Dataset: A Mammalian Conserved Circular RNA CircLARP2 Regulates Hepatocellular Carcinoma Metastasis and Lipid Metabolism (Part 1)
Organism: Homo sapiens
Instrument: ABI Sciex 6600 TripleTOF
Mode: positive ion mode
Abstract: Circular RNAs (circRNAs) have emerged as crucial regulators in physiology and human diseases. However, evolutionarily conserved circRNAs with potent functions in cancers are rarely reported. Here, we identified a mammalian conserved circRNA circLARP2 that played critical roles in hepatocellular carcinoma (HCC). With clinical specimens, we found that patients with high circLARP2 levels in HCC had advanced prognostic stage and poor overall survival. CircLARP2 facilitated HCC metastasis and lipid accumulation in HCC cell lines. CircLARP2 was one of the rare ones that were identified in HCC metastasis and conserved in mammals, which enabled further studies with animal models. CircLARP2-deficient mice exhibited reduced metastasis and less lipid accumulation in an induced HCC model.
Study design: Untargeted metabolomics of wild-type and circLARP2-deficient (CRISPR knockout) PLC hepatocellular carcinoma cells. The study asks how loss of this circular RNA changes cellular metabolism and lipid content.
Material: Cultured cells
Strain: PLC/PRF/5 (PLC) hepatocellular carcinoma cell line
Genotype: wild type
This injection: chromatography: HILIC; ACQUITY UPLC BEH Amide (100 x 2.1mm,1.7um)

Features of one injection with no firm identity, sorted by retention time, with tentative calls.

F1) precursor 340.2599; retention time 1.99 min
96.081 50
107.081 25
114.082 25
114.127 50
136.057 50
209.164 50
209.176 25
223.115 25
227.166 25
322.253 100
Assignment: Composition C18H34N3O3+; not identified further. Likely class: Lactams. This scan alone may not settle the call. The spectrum may be mixed.
Annotated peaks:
- 96.081 C6H10N+
- 107.081 C3H11N2O2+
- 114.127 C7H16N+
- 209.164 C12H21N2O+

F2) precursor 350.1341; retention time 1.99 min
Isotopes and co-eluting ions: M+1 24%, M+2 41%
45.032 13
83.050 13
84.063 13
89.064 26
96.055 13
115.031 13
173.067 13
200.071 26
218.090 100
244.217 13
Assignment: Small ions: 83.050 C5H7O+, 45.032 C2H5O+. No confident formula. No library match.

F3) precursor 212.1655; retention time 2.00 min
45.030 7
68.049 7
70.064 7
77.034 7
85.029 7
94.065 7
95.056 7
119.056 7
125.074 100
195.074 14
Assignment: Small ions: 94.065 C6H8N+, 85.029 C4H5O2+, 70.064 C4H8N+. No confident formula. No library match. The spectrum may be mixed.
